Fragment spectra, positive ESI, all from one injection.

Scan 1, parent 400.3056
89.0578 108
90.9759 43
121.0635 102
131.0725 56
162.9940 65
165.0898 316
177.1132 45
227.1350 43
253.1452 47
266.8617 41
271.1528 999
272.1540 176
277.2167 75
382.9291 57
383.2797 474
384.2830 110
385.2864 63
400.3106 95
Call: [M+NH4]+ of C22H38O5; best candidate, uncertain: Triton X-45(n=4), CC(C)(C)CC(C)(C)c1ccc(OCCOCCOCCOCCO)cc1. Class: Benzene and substituted derivatives. Elutes at 14.1 min.
Peak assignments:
383.2797 C22H39O5+ loss of NH3
271.1528 C14H23O5+
165.0898 C10H13O2+
121.0635 C8H9O+
Candidates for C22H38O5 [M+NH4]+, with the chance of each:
Triton X-45(n=4), CC(C)(C)CC(C)(C)c1ccc(OCCOCCOCCOCCO)cc1, p=0.65
CCCCCC(C)(C)c1ccc(OCCOCCOCCOCCO)cc1, p=0.03
not listed, p=0.32

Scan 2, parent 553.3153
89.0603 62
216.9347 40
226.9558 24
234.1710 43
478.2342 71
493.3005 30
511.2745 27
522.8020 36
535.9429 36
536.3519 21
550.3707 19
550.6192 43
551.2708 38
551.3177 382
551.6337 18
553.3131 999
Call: Ion formula probably C28H50KO8+. Another ion of the same compound would help confirm this. Elutes at 14.1 min.

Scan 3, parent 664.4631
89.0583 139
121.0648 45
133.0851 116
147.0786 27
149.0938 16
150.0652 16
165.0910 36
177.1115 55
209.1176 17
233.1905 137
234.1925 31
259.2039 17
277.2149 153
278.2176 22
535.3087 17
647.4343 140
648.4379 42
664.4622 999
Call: [M+NH4]+ of C34H62O11; best candidate, uncertain: Oxtoxynol-10, CC(C)(C)CC(C)(C)c1ccc(OCCOCCOCCOCCOCCOCCOCCOCCOCCOCCO)cc1. Class: Benzene and substituted derivatives. Elutes at 14.1 min.
Peak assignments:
664.4622 precursor
647.4343 C34H63O11+ loss of NH3
535.3087 C26H47O11+
277.2149 C18H29O2+
259.2039 C18H27O+
233.1905 C16H25O+
209.1176 C12H17O3+
177.1115 C8H17O4+
165.0910 C10H13O2+
147.0786 C10H11O+
133.0851 C6H13O3+
121.0648 C8H9O+
89.0583 C4H9O2+
Candidates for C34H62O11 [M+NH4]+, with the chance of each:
Oxtoxynol-10, CC(C)(C)CC(C)(C)c1ccc(OCCOCCOCCOCCOCCOCCOCCOCCOCCOCCO)cc1, p=0.58
CCCCCCCCc1ccc(OCCOCCOCCOCCOCCOCCOCCOCCOCCOCCO)cc1, p=0.10
CCCCCC(C)(C)c1ccc(OCCOCCOCCOCCOCCOCCOCCOCCOCCOCCO)cc1, p=0.04
not listed, p=0.28

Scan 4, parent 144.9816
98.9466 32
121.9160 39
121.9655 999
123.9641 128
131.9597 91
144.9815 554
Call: Reads as inorganic or metal-containing ion. Elutes at 14.1 min.

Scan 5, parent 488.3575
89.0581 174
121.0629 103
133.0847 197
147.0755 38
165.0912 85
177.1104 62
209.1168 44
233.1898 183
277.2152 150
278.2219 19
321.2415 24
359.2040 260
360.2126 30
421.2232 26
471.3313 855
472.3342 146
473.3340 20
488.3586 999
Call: Likely CC(C)(C)CC(C)(C)c1ccc(OCCOCCOCCOCCOCCOCCO)cc1 (C26H46O7, [M+NH4]+). Class: Benzene and substituted derivatives. Elutes at 14.1 min.
Peak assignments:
488.3586 precursor
471.3313 C26H47O7+ loss of NH3
359.2040 C18H31O7+
233.1898 C16H25O+
209.1168 C12H17O3+
165.0912 C10H13O2+
121.0629 C8H9O+
Candidates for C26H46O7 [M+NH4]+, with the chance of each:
CC(C)(C)CC(C)(C)c1ccc(OCCOCCOCCOCCOCCOCCO)cc1, p=0.77
not listed, p=0.23

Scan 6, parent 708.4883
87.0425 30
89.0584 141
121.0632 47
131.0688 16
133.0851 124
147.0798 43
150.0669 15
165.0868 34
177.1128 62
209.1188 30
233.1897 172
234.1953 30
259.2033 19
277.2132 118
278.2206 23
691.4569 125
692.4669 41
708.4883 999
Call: [M+NH4]+ of C36H66O12; best candidate, uncertain: Octoxynol-11, CC(C)(C)CC(C)(C)c1ccc(OCCOCCOCCOCCOCCOCCOCCOCCOCCOCCOCCO)cc1. Elutes at 14.1 min.
Peak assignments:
708.4883 precursor
691.4569 C36H67O12+ loss of NH3
277.2132 C18H29O2+
259.2033 C18H27O+
233.1897 C16H25O+
177.1128 C8H17O4+
147.0798 C10H11O+
133.0851 C6H13O3+
131.0688 C6H11O3+
121.0632 C8H9O+
89.0584 C4H9O2+
87.0425 C4H7O2+
Candidates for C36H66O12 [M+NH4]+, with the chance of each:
Octoxynol-11, CC(C)(C)CC(C)(C)c1ccc(OCCOCCOCCOCCOCCOCCOCCOCCOCCOCCOCCO)cc1, p=0.50
CCCCCCCCc1ccc(OCCOCCOCCOCCOCCOCCOCCOCCOCCOCCOCCO)cc1, p=0.11
not listed, p=0.39

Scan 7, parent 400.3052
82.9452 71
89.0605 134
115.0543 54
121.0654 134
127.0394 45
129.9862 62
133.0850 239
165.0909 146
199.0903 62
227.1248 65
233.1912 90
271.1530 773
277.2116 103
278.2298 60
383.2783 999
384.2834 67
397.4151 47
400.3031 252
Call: [M+NH4]+ of C22H38O5; best candidate, uncertain: Triton X-45(n=4), CC(C)(C)CC(C)(C)c1ccc(OCCOCCOCCOCCO)cc1. Class: Benzene and substituted derivatives. Elutes at 14.1 min.
Peak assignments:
400.3031 precursor
383.2783 C22H39O5+ loss of NH3
278.2298 C14H32NO4+
271.1530 C14H23O5+
227.1248 C12H19O4+
165.0909 C10H13O2+
127.0394 C6H7O3+
121.0654 C8H9O+
115.0543 C9H7+
Candidates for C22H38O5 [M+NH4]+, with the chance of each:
Triton X-45(n=4), CC(C)(C)CC(C)(C)c1ccc(OCCOCCOCCOCCO)cc1, p=0.67
CCCCCC(C)(C)c1ccc(OCCOCCOCCOCCO)cc1, p=0.03
not listed, p=0.30

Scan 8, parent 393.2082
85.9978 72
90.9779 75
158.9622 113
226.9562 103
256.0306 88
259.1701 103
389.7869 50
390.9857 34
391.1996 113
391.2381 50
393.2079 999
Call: Ion formula probably C16H34NaO9+. Another ion of the same compound would help confirm this. Elutes at 14.1 min.

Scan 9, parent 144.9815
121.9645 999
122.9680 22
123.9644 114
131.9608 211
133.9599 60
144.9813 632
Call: Reads as inorganic or metal-containing ion. Elutes at 14.2 min.

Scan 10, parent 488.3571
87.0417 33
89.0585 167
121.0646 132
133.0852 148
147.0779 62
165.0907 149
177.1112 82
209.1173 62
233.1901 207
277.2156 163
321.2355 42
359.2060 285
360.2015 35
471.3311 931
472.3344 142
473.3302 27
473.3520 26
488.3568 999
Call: Likely CC(C)(C)CC(C)(C)c1ccc(OCCOCCOCCOCCOCCOCCO)cc1 (C26H46O7, [M+NH4]+). Class: Benzene and substituted derivatives. Elutes at 14.2 min.
Peak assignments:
488.3568 precursor
471.3311 C26H47O7+ loss of NH3
359.2060 C18H31O7+
233.1901 C16H25O+
209.1173 C12H17O3+
165.0907 C10H13O2+
121.0646 C8H9O+
Candidates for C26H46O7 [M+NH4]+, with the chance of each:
CC(C)(C)CC(C)(C)c1ccc(OCCOCCOCCOCCOCCOCCO)cc1, p=0.76
not listed, p=0.24

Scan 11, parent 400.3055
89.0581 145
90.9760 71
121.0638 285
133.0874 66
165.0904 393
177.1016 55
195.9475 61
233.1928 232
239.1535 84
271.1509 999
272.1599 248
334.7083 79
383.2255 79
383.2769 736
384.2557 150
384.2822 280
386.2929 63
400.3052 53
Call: [M+NH4]+ of C22H38O5; best candidate, uncertain: Triton X-45(n=4), CC(C)(C)CC(C)(C)c1ccc(OCCOCCOCCOCCO)cc1. Class: Benzene and substituted derivatives. Elutes at 14.2 min.
Peak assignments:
400.3052 precursor
383.2769 C22H39O5+ loss of NH3
271.1509 C14H23O5+
165.0904 C10H13O2+
121.0638 C8H9O+
Candidates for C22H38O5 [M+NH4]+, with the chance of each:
Triton X-45(n=4), CC(C)(C)CC(C)(C)c1ccc(OCCOCCOCCOCCO)cc1, p=0.69
not listed, p=0.31

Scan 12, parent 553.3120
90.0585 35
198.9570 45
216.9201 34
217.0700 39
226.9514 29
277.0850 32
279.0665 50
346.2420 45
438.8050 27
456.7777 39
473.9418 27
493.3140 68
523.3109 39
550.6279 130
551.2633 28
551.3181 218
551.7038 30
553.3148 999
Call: Composition C28H50KO8+; not identified further. Another ion of the same compound would help confirm this. Elutes at 14.2 min.

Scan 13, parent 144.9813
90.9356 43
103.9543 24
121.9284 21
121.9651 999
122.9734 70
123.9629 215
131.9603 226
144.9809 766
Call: Reads as inorganic or metal-containing ion. Elutes at 14.2 min.

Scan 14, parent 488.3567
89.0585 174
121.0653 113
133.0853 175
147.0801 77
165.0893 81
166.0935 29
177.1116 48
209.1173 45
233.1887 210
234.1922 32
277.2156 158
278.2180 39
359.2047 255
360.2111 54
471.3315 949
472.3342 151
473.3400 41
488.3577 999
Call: Likely CC(C)(C)CC(C)(C)c1ccc(OCCOCCOCCOCCOCCOCCO)cc1 (C26H46O7, [M+NH4]+). Class: Benzene and substituted derivatives. Elutes at 14.2 min.
Peak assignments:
488.3577 precursor
471.3315 C26H47O7+ loss of NH3
359.2047 C18H31O7+
233.1887 C16H25O+
209.1173 C12H17O3+
165.0893 C10H13O2+
147.0801 C10H11O+
121.0653 C8H9O+
Candidates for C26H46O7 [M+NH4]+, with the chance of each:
CC(C)(C)CC(C)(C)c1ccc(OCCOCCOCCOCCOCCOCCO)cc1, p=0.76
not listed, p=0.24

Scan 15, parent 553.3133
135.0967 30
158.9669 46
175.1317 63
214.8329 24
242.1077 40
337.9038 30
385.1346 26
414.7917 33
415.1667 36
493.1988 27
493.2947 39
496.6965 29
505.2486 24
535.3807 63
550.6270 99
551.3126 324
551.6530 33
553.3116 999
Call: Composition C28H50KO8+; not identified further. Another ion of the same compound would help confirm this. Elutes at 14.2 min.

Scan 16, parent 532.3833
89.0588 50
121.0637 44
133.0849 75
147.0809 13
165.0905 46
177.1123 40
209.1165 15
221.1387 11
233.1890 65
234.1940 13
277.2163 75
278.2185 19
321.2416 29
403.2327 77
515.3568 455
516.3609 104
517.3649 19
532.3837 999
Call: Likely CC(C)(C)CC(C)(C)c1ccc(OCCOCCOCCOCCOCCOCCOCCO)cc1 (C28H50O8, [M+NH4]+). Class: Benzene and substituted derivatives. Elutes at 14.2 min.
Peak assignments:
532.3837 precursor
515.3568 C28H51O8+ loss of NH3
403.2327 C20H35O8+
277.2163 C18H29O2+
233.1890 C16H25O+
165.0905 C10H13O2+
121.0637 C8H9O+
Candidates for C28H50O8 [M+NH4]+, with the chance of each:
CC(C)(C)CC(C)(C)c1ccc(OCCOCCOCCOCCOCCOCCOCCO)cc1, p=0.76
CCCCCC(C)(C)c1ccc(OCCOCCOCCOCCOCCOCCOCCO)cc1, p=0.04
not listed, p=0.20

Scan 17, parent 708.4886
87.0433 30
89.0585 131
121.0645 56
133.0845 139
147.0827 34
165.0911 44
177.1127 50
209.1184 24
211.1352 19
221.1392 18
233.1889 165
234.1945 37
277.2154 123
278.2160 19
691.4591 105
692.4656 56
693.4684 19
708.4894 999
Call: [M+NH4]+ of C36H66O12; best candidate, uncertain: Octoxynol-11, CC(C)(C)CC(C)(C)c1ccc(OCCOCCOCCOCCOCCOCCOCCOCCOCCOCCOCCO)cc1. Elutes at 14.2 min.
Peak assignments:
708.4894 precursor
691.4591 C36H67O12+ loss of NH3
277.2154 C18H29O2+
233.1889 C16H25O+
221.1392 C10H21O5+
177.1127 C8H17O4+
165.0911 C10H13O2+
133.0845 C6H13O3+
121.0645 C8H9O+
89.0585 C4H9O2+
87.0433 C4H7O2+
Candidates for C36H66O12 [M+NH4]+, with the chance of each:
Octoxynol-11, CC(C)(C)CC(C)(C)c1ccc(OCCOCCOCCOCCOCCOCCOCCOCCOCCOCCOCCO)cc1, p=0.51
CCCCCCCCc1ccc(OCCOCCOCCOCCOCCOCCOCCOCCOCCOCCOCCO)cc1, p=0.11
not listed, p=0.38

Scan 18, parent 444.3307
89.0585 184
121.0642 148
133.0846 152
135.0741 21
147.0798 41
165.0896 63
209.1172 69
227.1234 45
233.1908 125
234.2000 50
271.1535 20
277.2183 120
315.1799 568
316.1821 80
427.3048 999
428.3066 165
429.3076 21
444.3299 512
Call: Likely CC(C)(C)CC(C)(C)c1ccc(OCCOCCOCCOCCOCCO)cc1 (C24H42O6, [M+NH4]+). Class: Benzene and substituted derivatives. Elutes at 14.2 min.
Peak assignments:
444.3299 precursor
427.3048 C24H43O6+ loss of NH3
315.1799 C16H27O6+
233.1908 C16H25O+
209.1172 C12H17O3+
165.0896 C10H13O2+
147.0798 C10H11O+
121.0642 C8H9O+
Candidates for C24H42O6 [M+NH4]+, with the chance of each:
CC(C)(C)CC(C)(C)c1ccc(OCCOCCOCCOCCOCCO)cc1, p=0.74
CCCCCC(C)(C)c1ccc(OCCOCCOCCOCCOCCO)cc1, p=0.05
not listed, p=0.21

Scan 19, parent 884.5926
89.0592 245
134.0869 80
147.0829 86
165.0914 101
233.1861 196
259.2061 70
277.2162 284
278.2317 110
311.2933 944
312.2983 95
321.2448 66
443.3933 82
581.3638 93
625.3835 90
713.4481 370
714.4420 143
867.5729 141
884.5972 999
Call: Fragments with one fitting formula: 89.0592 C4H9O2+. Often a marker: 89.0592 (polyethylene glycol unit); isomers are possible. Elutes at 14.2 min.

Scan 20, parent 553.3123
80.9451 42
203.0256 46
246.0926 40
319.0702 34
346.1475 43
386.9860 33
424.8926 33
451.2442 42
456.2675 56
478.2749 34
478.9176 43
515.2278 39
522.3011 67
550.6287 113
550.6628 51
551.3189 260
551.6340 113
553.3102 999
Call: Composition C28H50KO8+; not identified further. Another ion of the same compound would help confirm this. Elutes at 14.2 min.

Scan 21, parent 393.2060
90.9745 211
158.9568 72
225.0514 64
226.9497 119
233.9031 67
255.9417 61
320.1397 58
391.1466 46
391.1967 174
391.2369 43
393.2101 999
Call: Composition C16H34NaO9+; not identified further. Another ion of the same compound would help confirm this. Elutes at 14.2 min.

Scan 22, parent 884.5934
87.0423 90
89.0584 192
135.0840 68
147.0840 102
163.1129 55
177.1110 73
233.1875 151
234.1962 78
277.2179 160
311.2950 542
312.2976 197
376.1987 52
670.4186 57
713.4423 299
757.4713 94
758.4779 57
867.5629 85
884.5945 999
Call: Losses from the precursor: NH3 to 867.5629. Fragments with one fitting formula: 89.0584 C4H9O2+, 87.0423 C4H7O2+. Often a marker: 89.0584 (polyethylene glycol unit); isomers are possible. Elutes at 14.2 min.

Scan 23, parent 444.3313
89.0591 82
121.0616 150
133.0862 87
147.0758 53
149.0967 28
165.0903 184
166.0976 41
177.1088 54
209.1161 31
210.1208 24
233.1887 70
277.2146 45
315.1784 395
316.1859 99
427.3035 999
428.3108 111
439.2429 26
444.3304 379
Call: Likely CC(C)(C)CC(C)(C)c1ccc(OCCOCCOCCOCCOCCO)cc1 (C24H42O6, [M+NH4]+). Class: Benzene and substituted derivatives. Elutes at 14.2 min.
Peak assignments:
444.3304 precursor
427.3035 C24H43O6+ loss of NH3
315.1784 C16H27O6+
233.1887 C16H25O+
165.0903 C10H13O2+
Candidates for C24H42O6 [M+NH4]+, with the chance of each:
CC(C)(C)CC(C)(C)c1ccc(OCCOCCOCCOCCOCCO)cc1, p=0.74
CCCCCC(C)(C)c1ccc(OCCOCCOCCOCCOCCO)cc1, p=0.05
not listed, p=0.21

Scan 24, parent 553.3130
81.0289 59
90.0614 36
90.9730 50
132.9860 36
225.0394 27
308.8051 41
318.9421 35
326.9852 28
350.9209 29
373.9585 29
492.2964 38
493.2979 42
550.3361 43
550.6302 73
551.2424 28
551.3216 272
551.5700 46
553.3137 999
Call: Composition C28H50KO8+; not identified further. Another ion of the same compound would help confirm this. Elutes at 14.2 min.

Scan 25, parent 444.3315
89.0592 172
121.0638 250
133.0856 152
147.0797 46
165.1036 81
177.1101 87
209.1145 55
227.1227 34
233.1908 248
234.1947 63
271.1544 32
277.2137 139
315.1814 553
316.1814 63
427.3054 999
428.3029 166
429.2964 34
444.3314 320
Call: Tentatively CC(C)(C)CC(C)(C)c1ccc(OCCOCCOCCOCCOCCO)cc1 or a related isomer (C24H42O6, [M+NH4]+). Class: Benzene and substituted derivatives. Elutes at 14.2 min.
Peak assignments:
444.3314 precursor
428.3029 C23H42NO6+ loss of CH4
427.3054 C24H43O6+ loss of NH3
315.1814 C16H27O6+
233.1908 C16H25O+
209.1145 C12H17O3+
147.0797 C10H11O+
121.0638 C8H9O+
Candidates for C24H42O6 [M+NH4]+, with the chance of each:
CC(C)(C)CC(C)(C)c1ccc(OCCOCCOCCOCCOCCO)cc1, p=0.44
not listed, p=0.56

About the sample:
Sample origin: Citrus sinensis
Mass spectrometer: maXis 4G
This injection: material: leaf; extract: ethanol (100%)
Title: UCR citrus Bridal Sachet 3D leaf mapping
